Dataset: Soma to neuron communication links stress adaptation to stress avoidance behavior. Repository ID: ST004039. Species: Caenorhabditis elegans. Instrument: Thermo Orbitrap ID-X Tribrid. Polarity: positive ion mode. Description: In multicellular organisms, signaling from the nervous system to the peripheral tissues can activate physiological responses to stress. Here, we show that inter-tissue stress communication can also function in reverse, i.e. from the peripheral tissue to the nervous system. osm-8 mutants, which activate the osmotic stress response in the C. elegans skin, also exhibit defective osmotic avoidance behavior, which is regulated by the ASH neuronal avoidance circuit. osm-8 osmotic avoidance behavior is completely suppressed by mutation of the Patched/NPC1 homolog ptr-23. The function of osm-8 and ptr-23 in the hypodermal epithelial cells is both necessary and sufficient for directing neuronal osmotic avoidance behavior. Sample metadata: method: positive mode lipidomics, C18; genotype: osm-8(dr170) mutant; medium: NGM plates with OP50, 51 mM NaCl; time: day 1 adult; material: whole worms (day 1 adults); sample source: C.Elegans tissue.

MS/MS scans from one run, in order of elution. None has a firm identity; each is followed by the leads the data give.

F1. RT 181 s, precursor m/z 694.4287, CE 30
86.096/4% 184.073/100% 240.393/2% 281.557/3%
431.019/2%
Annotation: Best ion formula, uncertain: C34H65NO11P+. Another ion of the same compound would help confirm this. Confidence 0.63.

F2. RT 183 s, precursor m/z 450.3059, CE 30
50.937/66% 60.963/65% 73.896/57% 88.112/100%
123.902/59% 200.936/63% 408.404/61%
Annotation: Best ion formula, uncertain: C22H44NO8+. Another ion of the same compound would help confirm this. Some main peaks are unassigned, so the spectrum may be mixed. The spectrum may be mixed.

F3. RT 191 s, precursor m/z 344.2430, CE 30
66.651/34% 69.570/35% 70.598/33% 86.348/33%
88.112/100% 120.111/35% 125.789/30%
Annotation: Best ion formula, uncertain: C18H34NO5+. A better scan would help confirm this. Some main peaks are unassigned, so the spectrum may be mixed. The spectrum may be mixed.

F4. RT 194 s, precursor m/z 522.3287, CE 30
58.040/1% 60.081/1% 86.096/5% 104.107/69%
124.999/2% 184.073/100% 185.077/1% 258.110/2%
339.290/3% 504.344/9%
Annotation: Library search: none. No formula scored well. By mass alone: 104.107 C5H14NO+, 86.096 C5H12N+. The spectrum may be mixed.

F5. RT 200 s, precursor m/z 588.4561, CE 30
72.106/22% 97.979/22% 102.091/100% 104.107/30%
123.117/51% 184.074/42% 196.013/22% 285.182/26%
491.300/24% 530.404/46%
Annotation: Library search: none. No formula scored well. By mass alone: 123.117 C9H15+, 104.107 C5H14NO+, 102.091 C5H12NO+.

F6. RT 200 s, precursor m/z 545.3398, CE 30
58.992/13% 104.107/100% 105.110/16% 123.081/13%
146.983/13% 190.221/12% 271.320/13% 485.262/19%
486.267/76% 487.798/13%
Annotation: A weak lead: LPC 18:1, C26H52NO7P, [M+Na]+. The selected precursor is its M+1 isotope peak. Confidence 0.67.

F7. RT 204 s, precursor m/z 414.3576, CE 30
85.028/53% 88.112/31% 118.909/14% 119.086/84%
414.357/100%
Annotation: Fragment formulas: 119.086 C9H11+, 88.112 C5H14N+, 85.028 C4H5O2+. Best ion formula, uncertain: C24H48NO4+. Confidence 0.59. The spectrum may be mixed.

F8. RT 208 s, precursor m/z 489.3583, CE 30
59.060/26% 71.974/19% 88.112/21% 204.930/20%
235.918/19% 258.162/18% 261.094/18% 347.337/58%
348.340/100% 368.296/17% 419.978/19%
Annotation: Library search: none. No formula scored well. Mass differences fit C2H8NO4P to 348.340. By mass alone: 88.112 C5H14N+, 59.060 C2H7N2+.
